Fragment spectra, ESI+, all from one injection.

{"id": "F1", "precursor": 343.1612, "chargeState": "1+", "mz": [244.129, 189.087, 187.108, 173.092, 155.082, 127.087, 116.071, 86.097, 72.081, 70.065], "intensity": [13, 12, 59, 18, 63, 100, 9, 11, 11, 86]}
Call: Ion formula probably C14H23N4O6+. Elutes at 0.6 min.
Peak assignments: 70.065 = C4H8N+ | 72.081 = C4H10N+ | 86.097 = C5H12N+ | 116.071 = C5H10NO2+ | 127.087 = C6H11N2O+ | 155.082 = C7H11N2O2+ | 173.092 = C7H13N2O3+ | 187.108 = C8H15N2O3+ | 189.087 = C7H13N2O4+ | 244.129 = C10H18N3O4+ (C4H5NO2 lost)

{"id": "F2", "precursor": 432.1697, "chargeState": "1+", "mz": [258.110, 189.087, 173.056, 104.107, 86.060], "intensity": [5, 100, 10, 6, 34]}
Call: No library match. No formula scored well. Small ions: 173.056 C6H9N2O4+, 104.107 C5H14NO+, 86.060 C4H8NO+. Elutes at 0.7 min.

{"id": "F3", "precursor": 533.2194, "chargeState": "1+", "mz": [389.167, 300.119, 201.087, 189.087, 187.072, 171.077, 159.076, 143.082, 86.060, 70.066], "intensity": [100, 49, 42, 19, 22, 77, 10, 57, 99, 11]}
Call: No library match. No formula scored well. Small ions: 171.077 C7H11N2O3+, 159.076 C6H11N2O3+, 143.082 C6H11N2O2+, 86.060 C4H8NO+, 70.066 C4H8N+. Elutes at 0.8 min.

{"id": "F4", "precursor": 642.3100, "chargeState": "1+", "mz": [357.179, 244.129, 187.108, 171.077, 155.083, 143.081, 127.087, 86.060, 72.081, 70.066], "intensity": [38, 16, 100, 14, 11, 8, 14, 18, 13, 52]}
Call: Likely formula C27H43N7O11 ([M+H]+, ion C27H44N7O11+). Elutes at 1.1 min.
Peak assignments: 70.066 = C4H8N+ | 72.081 = C4H10N+ | 86.060 = C4H8NO+ | 127.087 = C6H11N2O+ | 143.081 = C6H11N2O2+ | 155.083 = C7H11N2O2+ | 171.077 = C7H11N2O3+ | 187.108 = C8H15N2O3+ | 244.129 = C10H18N3O4+

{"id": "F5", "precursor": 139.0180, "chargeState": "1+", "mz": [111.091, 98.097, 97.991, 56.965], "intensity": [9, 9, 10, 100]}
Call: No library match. No formula scored well. Elutes at 8.3 min.

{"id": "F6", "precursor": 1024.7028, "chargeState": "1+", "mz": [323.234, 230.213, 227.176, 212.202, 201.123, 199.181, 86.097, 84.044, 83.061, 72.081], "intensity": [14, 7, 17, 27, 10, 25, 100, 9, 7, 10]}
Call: Tentatively Lichenysin G13, CCC(C)CCCCCCC1CC(=O)NC(CCC(N)=O)C(=O)NC(CC(C)C)C(=O)NC(CC(C)C)C(=O)NC(C(C)C)C(=O)NC(CC(=O)O)C(=O)NC(CC(C)C)C(=O)NC(C(C)CC)C(=O)O1 or a related isomer (C51H90N8O12, [M+NH4]+). Likely class: Peptidomimetics. Elutes at 11.8 min.
Peak assignments: 72.081 = C4H10N+ | 83.061 = C4H7N2+ | 84.044 = C4H6NO+ | 86.097 = C5H12N+ | 199.181 = C11H23N2O+ | 201.123 = C9H17N2O3+ | 212.202 = C13H26NO+ | 227.176 = C12H23N2O2+ | 230.213 = C13H28NO2+

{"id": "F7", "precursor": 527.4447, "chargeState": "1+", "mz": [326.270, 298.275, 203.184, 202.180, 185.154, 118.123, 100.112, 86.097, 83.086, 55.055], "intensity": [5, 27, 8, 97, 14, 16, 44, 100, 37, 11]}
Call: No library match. No formula scored well. Small ions: 118.123 C6H16NO+, 100.112 C6H14N+, 86.097 C5H12N+, 83.086 C6H11+, 55.055 C4H7+. Possible markers: 86.097 (leucine or isoleucine immonium). Elutes at 11.9 min.

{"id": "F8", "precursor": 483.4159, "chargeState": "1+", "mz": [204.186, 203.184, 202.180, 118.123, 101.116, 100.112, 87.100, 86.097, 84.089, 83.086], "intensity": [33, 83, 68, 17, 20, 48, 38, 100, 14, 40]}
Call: Ion formula probably C28H55N2O4+. Elutes at 12.0 min.
Peak assignments: 83.086 = C6H11+ | 86.097 = C5H12N+ | 100.112 = C6H14N+ | 118.123 = C6H16NO+ | 202.180 = C11H24NO2+
Ranked candidates for C28H54N2O4 [M+H]+: CCCCCCCCCCCC(=O)NC(C(=O)NCCCCCCCCCCC(=O)O)C(C)C 15% | not listed 85%

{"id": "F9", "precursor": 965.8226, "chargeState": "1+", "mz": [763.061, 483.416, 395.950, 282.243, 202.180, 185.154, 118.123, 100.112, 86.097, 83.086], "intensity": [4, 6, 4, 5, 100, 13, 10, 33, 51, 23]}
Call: Ion formula probably C56H109N4O8+. Another ion of the same compound would help confirm this. Elutes at 12.0 min.
Peak assignments: 83.086 = C6H11+ | 86.097 = C5H12N+ | 100.112 = C6H14N+ | 118.123 = C6H16NO+ | 185.154 = C11H21O2+ | 202.180 = C11H24NO2+ | 282.243 = C17H32NO2+ | 483.416 = C28H55N2O4+

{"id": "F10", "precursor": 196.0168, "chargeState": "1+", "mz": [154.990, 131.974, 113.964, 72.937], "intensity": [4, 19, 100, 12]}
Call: Likely inorganic or metal-containing ion. Elutes at 14.4 min.

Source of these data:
Sample origin: Paenibacillus peoriae
MS platform: Q Exactive
Preparation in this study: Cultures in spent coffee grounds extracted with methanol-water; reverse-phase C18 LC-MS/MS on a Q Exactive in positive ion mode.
Run details: material: spent coffee grounds; method: C18 positive mode Q Exactive; extract: methanol-water 4:1; time: 8 days; treatment: inoculated with Paenibacillus
Data set: Paenibacillus in spent coffee grounds
Accession: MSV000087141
